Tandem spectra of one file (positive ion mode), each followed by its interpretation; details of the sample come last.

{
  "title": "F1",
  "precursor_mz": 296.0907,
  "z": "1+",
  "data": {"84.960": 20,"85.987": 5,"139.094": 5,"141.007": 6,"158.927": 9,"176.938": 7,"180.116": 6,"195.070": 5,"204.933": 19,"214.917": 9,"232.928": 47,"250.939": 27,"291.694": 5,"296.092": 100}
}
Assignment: Likely inorganic or metal-containing ion. Estimated probability 0.80. tR 148 s.

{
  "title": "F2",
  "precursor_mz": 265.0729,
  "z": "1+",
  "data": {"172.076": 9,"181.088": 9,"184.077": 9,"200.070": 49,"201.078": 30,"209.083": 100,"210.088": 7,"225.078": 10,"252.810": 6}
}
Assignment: Candidate ion formulas, none certain: C13H14ClN2O2+ (87% of fragment height). tR 159 s.

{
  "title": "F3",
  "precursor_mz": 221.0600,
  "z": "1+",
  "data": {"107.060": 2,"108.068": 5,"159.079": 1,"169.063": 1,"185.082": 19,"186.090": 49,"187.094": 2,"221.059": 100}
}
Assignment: Tentative composition C10H10ClN4+. A better scan would help confirm this. Estimated probability 0.71. tR 171 s.
Candidates for C10H9ClN4 [M+H]+, with the chance of each: 4-N-(6-chloropyridazin-3-yl)benzene-1,4-diamine, Nc1ccc(Nc2ccc(Cl)nn2)cc1 18% | 4-N-(5-chloropyrimidin-2-yl)benzene-1,4-diamine, Nc1ccc(Nc2ncc(Cl)cn2)cc1 3% | other 79%
Peak formulas, by exact mass: 185.082 = C10H9N4+ (HCl lost) | 186.090 = C10H10N4+• | 221.059 = precursor

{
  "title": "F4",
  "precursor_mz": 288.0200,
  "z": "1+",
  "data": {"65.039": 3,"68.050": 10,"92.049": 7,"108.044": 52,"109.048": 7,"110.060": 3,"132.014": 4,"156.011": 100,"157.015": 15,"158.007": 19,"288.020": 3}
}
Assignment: [M+H]+ of C10H10ClN3O3S; best candidate, uncertain: Cc1onc(NS(=O)(=O)c2ccc(N)cc2)c1Cl. Estimated probability 0.67. tR 172 s.
Candidates for C10H10ClN3O3S [M+H]+, with the chance of each: Cc1onc(NS(=O)(=O)c2ccc(N)cc2)c1Cl 67% | other 33%
Peak formulas, by exact mass: 68.050 = C4H6N+ | 92.049 = C6H6N+ | 108.044 = C6H6NO+ | 156.011 = C6H6NO2S+ | 288.020 = precursor

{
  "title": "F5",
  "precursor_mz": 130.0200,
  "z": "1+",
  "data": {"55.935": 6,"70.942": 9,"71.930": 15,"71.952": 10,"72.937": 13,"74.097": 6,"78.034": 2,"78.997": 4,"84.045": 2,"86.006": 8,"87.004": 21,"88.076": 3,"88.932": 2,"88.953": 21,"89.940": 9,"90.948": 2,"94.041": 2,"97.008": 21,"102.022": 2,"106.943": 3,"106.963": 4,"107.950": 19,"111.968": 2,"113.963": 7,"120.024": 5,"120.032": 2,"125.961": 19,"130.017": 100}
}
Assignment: Not annotated. tR 173 s.

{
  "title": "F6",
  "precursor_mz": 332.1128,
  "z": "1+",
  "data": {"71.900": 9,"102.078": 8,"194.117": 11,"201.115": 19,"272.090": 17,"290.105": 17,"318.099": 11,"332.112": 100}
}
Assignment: Tentative composition C17H18NO6+. A better scan would help confirm this. tR 201 s.

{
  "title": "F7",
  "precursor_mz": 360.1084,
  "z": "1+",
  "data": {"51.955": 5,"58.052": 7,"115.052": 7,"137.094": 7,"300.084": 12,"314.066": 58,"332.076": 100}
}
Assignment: C18H18NO7+; most likely C18H17NO7 as [M+H]+. No structure assigned. Estimated probability 0.76. tR 218 s.
Peak formulas, by exact mass: 314.066 = C16H12NO6+ (C2H6O lost) | 332.076 = C16H14NO7+ (C2H4 lost)

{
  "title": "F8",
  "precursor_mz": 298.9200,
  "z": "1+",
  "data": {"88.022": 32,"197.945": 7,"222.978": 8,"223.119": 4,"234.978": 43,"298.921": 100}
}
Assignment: Likely inorganic or metal-containing ion. A better scan would help confirm this. Estimated probability 0.71. tR 255 s.

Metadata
Acquired on: Q Exactive
Method: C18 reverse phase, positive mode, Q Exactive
Material: six sulfonamide standard mix
Run type: standard
Dataset: ONR Primary - Stool
Accession: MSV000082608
